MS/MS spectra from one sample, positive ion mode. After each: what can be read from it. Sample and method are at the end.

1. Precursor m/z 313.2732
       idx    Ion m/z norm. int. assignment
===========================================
         1   299.2582        100 C18H35O3+ (loss of CH2)
         2   247.2400         34 C18H31+ (loss of CH6O3)
         3   300.2627         29
         4   281.2471         22 C18H33O2+ (loss of CH4O)
         5   245.2259         20 C18H29+ (loss of CH8O3)
         6   135.1148         18
         7   253.2499         17
         8   265.2510         16 C18H33O+ (loss of CH4O2)
         9   263.2365         15 C18H31O+ (loss of CH6O2)
        10   149.1316         14 C11H17+ (loss of C8H20O3)
        11   297.2801         13
        12   264.2434         13
        13   153.1291         12
        14   282.2543         12
Call: Ion C19H37O3+, likely [M+H]+ of C19H36O3; structure open. Class: Fatty Acyls. (p = 0.86). RT = 9.8 min.
Candidates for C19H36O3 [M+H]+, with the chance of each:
- Methyl 10-oxooctadecanoate, CCCCCCCCC(=O)CCCCCCCCC(=O)OC: 0.30
- something else: 0.70

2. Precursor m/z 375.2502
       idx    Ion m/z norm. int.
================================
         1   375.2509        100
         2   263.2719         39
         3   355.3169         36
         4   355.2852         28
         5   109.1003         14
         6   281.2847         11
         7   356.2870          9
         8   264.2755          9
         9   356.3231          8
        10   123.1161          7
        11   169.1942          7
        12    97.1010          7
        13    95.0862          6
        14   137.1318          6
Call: Ion formula probably C23H35O4+. May be an in-source fragment. RT = 10.2 min

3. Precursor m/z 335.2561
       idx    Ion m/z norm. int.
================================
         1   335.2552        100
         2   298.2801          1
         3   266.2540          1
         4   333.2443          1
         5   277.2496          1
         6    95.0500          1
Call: Ion formula probably C19H36NaO3+. Another ion of the same compound would help confirm this. RT = 9.7 min

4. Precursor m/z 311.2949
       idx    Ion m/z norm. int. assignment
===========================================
         1   265.2520        100 C18H33O+ (loss of C2H6O)
         2   247.2417         95 C18H31+ (loss of C2H8O2)
         3   311.2939         76 C20H39O2+ precursor
         4   149.1318         30 C11H17+ (loss of C9H22O2)
         5   248.2454         30
         6   135.1170         24 C10H15+ (loss of C10H24O2)
         7   266.2551         22
         8   163.1483         21 C12H19+ (loss of C8H20O2)
         9   121.1007         21 C9H13+ (loss of C11H26O2)
        10   270.2772         18
        11   279.2684         17 C19H35O+ (loss of CH4O)
        12   177.1633         16
        13   107.0848         13   C8H11+
        14   153.1277         12 C10H17O+ (loss of C10H22O)
Call: Tentatively the lipid FA 18:1 ethyl ester (C20H38O2, [M+H]+). (p = 0.52). RT = 10.0 min

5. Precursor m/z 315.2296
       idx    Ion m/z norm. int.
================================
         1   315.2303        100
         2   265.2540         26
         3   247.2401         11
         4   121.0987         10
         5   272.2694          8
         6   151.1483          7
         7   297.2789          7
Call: Ion formula C19H32NaO2+; adduct and structure open. Another ion of the same compound would help confirm this. RT = 10.3 min

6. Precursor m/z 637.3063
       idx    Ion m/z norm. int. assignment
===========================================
         1   637.3052        100 C33H51O8P2+ precursor
         2   337.0234         41
         3   581.2419         36 C29H43O8P2+ (loss of C4H8)
         4   393.0871         35 C15H23O8P2+
         5   525.1804         16 C25H35O8P2+ (loss of C8H16)
         6   147.1161         10  C11H15+
         7   582.2462         10
         8   338.0275          8
         9   469.1157          7 C21H27O8P2+ (loss of C12H24)
        10   239.0480          7
        11   317.3036          5 C19H41O3+
        12   394.0906          5
        13   526.1849          5
        14   227.0426          5
Call: Ion formula probably C33H51O8P2+. (p = 0.58). RT = 9.8 min

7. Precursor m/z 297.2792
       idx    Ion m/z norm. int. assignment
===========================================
         1   247.2416        100 C18H31+ (loss of CH6O2)
         2   265.2524         79 C18H33O+ (loss of CH4O)
         3   149.1315         36 C11H17+ (loss of C8H20O2)
         4   248.2442         29
         5   297.2798         25 C19H37O2+ precursor
         6   135.1166         21 C10H15+ (loss of C9H22O2)
         7   295.2639         17
         8   121.0998         16
         9   177.1631         16
        10   163.1472         15 C12H19+ (loss of C7H18O2)
        11   107.0852         15 C8H11+ (loss of C11H26O2)
        12   111.1173         15 C8H15+ (loss of C11H22O2)
        13   191.1789         14
        14   266.2542         14
Call: Ion C19H37O2+, likely [M+H]+ of C19H36O2; structure open. Class: Fatty Acyls. (p = 0.95). RT = 9.7 min

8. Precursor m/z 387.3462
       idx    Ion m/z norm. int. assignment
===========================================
         1   369.3361        100 C23H45O3+ (loss of H2O)
         2   111.1147         41
         3   277.2896         36 C20H37+ (loss of C3H10O4)
         4   151.1485         30  C11H19+
         5    95.0851         23   C7H11+
         6   123.1150         22
         7   165.1631         20  C12H21+
         8   137.1315         18  C10H17+
         9   370.3391         15
        10   109.1014         14   C8H13+
        11   125.1331         12   C9H17+
        12   385.2367         12
        13   295.2996         12 C20H39O+ (loss of C3H8O3)
        14   179.1806          9
Call: Tentatively the lipid MG 20:0 (C23H46O4, [M+H]+). (p = 0.67). RT = 10.4 min

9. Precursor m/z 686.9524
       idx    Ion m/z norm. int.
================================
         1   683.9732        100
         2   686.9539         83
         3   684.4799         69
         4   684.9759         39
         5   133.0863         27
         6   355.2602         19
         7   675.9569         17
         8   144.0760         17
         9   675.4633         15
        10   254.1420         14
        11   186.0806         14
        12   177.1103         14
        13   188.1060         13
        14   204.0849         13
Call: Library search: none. Formula: undetermined. Low-mass fragments fit 144.0760 C5H10N3O2+, 133.0863 C6H13O3+. RT = 10.6 min

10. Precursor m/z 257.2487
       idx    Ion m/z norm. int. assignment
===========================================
         1   257.2478        100 C16H33O2+ precursor
         2   103.0751          9 C5H11O2+ (loss of C11H22)
         3   117.0905          6 C6H13O2+ (loss of C10H20)
         4   219.2090          5
         5   173.1522          5 C10H21O2+ (loss of C6H12)
         6   159.1371          5 C9H19O2+ (loss of C7H14)
         7   187.1690          4 C11H23O2+ (loss of C5H10)
         8   139.1112          4 C9H15O+ (loss of C7H18O)
         9   121.1000          3 C9H13+ (loss of C7H20O2)
        10   149.1323          3
        11   237.2203          3
        12   135.1165          3 C10H15+ (loss of C6H18O2)
        13   163.1474          3
        14   153.1262          3
Call: Ion formula probably C16H33O2+. (p = 0.80). RT = 10.0 min.
Candidates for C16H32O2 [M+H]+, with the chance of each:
- Methyl pentadecanoate, CCCCCCCCCCCCCCC(=O)OC: 0.18
- something else: 0.82

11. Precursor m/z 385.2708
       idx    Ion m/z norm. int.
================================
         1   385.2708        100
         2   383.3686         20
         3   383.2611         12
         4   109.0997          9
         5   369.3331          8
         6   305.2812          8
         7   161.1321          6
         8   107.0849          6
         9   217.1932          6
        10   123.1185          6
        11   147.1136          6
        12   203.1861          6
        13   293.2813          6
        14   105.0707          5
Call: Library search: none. Formula: undetermined. Low-mass fragments fit 161.1321 C12H17+, 107.0849 C8H11+, 105.0707 C8H9+. RT = 10.5 min

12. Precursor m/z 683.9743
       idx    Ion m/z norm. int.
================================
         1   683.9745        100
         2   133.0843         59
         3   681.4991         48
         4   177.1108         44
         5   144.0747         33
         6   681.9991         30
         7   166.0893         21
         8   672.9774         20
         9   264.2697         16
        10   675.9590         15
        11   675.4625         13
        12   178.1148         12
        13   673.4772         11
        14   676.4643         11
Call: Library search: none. Formula: undetermined. RT = 10.6 min

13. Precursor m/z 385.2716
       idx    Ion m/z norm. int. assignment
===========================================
         1   385.2711        100
         2   383.3654         24
         3   109.1015         16   C8H13+
         4   383.2681         14
         5   147.1169         14  C11H15+
         6   161.1321         13  C12H17+
         7   369.3363         12
         8   135.1143         12
         9   166.0839         12
        10    95.0839         11
        11   175.1483         11  C13H19+
        12   247.2424         10 C18H31+ (loss of C5H7NaO3)
        13   137.1317          9  C10H17+
        14   151.1470          9  C11H19+
Call: Ion formula probably C23H38NaO3+. The call may need more than this one scan. (p = 0.59). RT = 10.5 min

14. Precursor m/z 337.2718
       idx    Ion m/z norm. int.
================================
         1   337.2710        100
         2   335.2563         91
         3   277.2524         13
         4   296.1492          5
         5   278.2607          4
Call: Ion formula probably C21H37O3+. A better scan would help confirm this. RT = 9.7 min

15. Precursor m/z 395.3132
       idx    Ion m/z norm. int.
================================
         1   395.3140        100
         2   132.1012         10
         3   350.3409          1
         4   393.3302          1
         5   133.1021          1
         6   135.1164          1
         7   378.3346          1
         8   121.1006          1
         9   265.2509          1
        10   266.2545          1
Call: Ion formula C22H44NaO4+; adduct and structure open. Another ion of the same compound would help confirm this. RT = 10.1 min

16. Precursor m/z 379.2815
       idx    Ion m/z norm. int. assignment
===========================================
         1   379.2819        100 C21H40NaO4+ precursor
         2   377.2631         20
         3   303.2660         11
         4   109.1004          5   C8H13+
         5   121.0991          4
         6   145.1012          3  C11H13+
         7   319.2979          3
         8   337.2741          3 C21H37O3+ (loss of H3NaO)
         9   363.2926          3
        10   165.1634          3  C12H21+
        11   377.3266          2
Call: Ion formula probably C21H40NaO4+. (p = 0.71). RT = 10.0 min.
Candidates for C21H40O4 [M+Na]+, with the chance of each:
- FAHFA 18:0/3:0, CCCCCCCCCCCCCCCCCC(=O)OC(C)C(=O)O: 0.09
- CCCCC(C)CC(CC)CC1(CC)CC(CC)C(CC(=O)O)OO1: 0.04
- plakoritide Q, CCCCC(CC)CC(C)CC1(CC)CC(CC)C(CC(=O)O)OO1: 0.04
- methyl 6-acetyloxyoctadecanoate, CCCCCCCCCCCCC(CCCCC(=O)OC)OC(C)=O: 0.04
- something else: 0.79

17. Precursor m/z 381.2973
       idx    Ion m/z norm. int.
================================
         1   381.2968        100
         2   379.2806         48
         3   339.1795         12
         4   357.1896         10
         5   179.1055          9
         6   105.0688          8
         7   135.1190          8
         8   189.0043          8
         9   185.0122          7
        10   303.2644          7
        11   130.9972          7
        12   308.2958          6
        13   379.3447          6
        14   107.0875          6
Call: Ion formula probably C21H42NaO4+. RT = 10.1 min

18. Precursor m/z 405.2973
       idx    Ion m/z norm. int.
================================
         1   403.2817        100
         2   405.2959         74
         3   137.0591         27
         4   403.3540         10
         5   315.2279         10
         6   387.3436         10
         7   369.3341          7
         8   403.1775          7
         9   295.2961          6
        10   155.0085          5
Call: Ion formula probably C23H42NaO4+. Another ion of the same compound would help confirm this. RT = 10.5 min

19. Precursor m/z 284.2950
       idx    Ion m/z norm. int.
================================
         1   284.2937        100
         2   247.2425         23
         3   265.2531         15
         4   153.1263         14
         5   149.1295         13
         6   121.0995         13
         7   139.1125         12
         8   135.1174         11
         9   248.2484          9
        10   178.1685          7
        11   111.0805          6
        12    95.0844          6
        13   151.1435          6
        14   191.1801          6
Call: Ion formula probably C18H38NO+. RT = 10.1 min

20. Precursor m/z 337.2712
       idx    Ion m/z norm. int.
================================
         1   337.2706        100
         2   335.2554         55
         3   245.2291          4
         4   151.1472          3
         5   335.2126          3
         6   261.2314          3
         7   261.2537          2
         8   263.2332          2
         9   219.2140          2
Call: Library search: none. Candidate ion formulas, none certain: C19H38NaO3+, score 0.10. RT = 9.9 min

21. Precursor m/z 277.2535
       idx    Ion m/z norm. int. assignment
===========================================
         1   277.2519        100 C19H33O+ precursor
         2    95.0486         14 C6H7O+ (loss of C13H26)
         3   133.0994          4
         4   174.9779          3
         5   105.0682          3
         6   119.0854          2 C9H11+ (loss of C10H22O)
         7   109.0648          2 C7H9O+ (loss of C12H24)
         8   275.1107          2
         9   149.0214          2
        10   135.1163          2 C10H15+ (loss of C9H18O)
        11   175.1442          2
        12   161.1316          2 C12H17+ (loss of C7H16O)
Call: Ion formula probably C19H33O+. (p = 0.76). RT = 9.7 min

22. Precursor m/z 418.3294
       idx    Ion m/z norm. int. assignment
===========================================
         1   418.3295        100 C26H44NO3+ precursor
         2   177.0906         12 C11H13O2+
         3   137.0608          5
         4   178.0926          4
         5   120.0784          4
         6   180.1023          3 C10H14NO2+
         7   279.2691          3 C19H35O+ (loss of C7H9NO2)
         8   191.1050          3 C12H15O2+
         9   121.0647          2   C8H9O+
        10   154.0769          2 C12H10+•
        11   304.2604          2
Call: Ion formula C26H44NO3+; adduct and structure open. A better scan would help confirm this. (p = 0.91). RT = 10.1 min

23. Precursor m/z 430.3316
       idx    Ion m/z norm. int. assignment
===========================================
         1   166.0861        100 C9H12NO2+
         2   120.0805         64  C8H10N+
         3   430.3310         17 C27H44NO3+ precursor
         4   167.0900         12
         5   265.2513          4 C18H33O+ (loss of C9H11NO2)
         6   121.0832          4
         7   384.3253          4
         8   103.0536          3
         9   131.0478          3
Call: Tentatively the lipid FA 18:1 amide of phenylalanine (C27H43NO3, [M+H]+). (p = 0.53). RT = 10.0 min

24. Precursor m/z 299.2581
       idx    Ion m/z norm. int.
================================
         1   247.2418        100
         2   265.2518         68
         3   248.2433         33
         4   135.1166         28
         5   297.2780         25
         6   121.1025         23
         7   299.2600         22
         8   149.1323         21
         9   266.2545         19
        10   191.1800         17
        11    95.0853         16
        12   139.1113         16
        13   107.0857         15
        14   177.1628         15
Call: Ion C18H35O3+, likely [M+H]+ of C18H34O3; structure open. RT = 9.7 min

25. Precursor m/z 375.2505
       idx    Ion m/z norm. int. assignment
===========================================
         1   375.2498        100 C21H36NaO4+ precursor
         2   263.2720         41
         3   355.3198         27
         4   137.1319         14  C10H17+
         5   151.1476         13  C11H19+
         6   109.1005         13   C8H13+
         7   281.2827         12
         8   264.2763         12
         9   123.1162         11   C9H15+
        10    95.0854         10   C7H11+
        11   111.1160          9   C8H15+
        12   356.3218          8
        13   355.2855          8
        14   155.1795          7  C11H23+
Call: Ion C21H36NaO4+, likely [M+Na]+ of C21H36O4; structure open. Another ion of the same compound would help confirm this. (p = 0.83). RT = 10.1 min

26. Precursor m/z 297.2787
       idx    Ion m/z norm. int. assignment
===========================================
         1   297.2779        100 C19H37O2+ precursor
         2   247.2414         59 C18H31+ (loss of CH6O2)
         3   265.2518         32 C18H33O+ (loss of CH4O)
         4   257.2476         27 C16H33O2+ (loss of C3H4)
         5   167.1419         18 C11H19O+ (loss of C8H18O)
         6   266.2520         16
         7   163.1480         16 C12H19+ (loss of C7H18O2)
         8   248.2438         16
         9   149.1322         12 C11H17+ (loss of C8H20O2)
        10   121.1024         12
        11   135.1155         11 C10H15+ (loss of C9H22O2)
        12   109.1002         11 C8H13+ (loss of C11H24O2)
        13   181.1574         10 C12H21O+ (loss of C7H16O)
        14   165.1626         10 C12H21+ (loss of C7H16O2)
Call: Ion C19H37O2+, likely [M+H]+ of C19H36O2; structure open. Class: Fatty Acyls. (p = 0.82). RT = 10.1 min

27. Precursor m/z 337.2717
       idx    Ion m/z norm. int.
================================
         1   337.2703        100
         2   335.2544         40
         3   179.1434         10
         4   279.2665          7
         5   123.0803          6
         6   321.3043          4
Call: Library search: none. Candidate ion formulas, none certain: C19H38NaO3+, score 0.09. RT = 10.1 min

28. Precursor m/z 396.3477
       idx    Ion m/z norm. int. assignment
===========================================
         1   132.1018        100 C6H14NO2+
         2   396.3464         42 C24H46NO3+ precursor
         3   350.3409         11 C23H44NO+ (loss of CH2O2)
         4   133.1044          6
         5   378.3341          6 C24H44NO2+ (loss of H2O)
         6   351.3442          4
Call: Tentatively the lipid FA 18:1 amide of leucine (C24H45NO3, [M+H]+). (p = 0.65). RT = 10.1 min

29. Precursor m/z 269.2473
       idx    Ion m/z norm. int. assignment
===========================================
         1   219.2114        100 C16H27+ (loss of CH6O2)
         2   237.2208         67 C16H29O+ (loss of CH4O)
         3   149.1323         40
         4   135.1176         32 C10H15+ (loss of C7H18O2)
         5   220.2153         25
         6   163.1482         24
         7   269.2466         17 C17H33O2+ precursor
         8   121.1013         16 C9H13+ (loss of C8H20O2)
         9   107.0853         15 C8H11+ (loss of C9H22O2)
        10   150.1358         13
        11   139.1112         13 C9H15O+ (loss of C8H18O)
        12   137.1313         12 C10H17+ (loss of C7H16O2)
        13   136.1204         11
        14   238.2255         11
Call: Ion formula C17H33O2+; adduct and structure open. Class: Fatty Acyls. (p = 1.00). RT = 10.7 min

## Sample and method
Organism or sample type: Homo sapiens
Acquired on: maXis
Study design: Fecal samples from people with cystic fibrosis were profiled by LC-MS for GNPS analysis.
This injection: clinical group: cystic fibrosis; material: feces
Dataset: CF Fecal study
MassIVE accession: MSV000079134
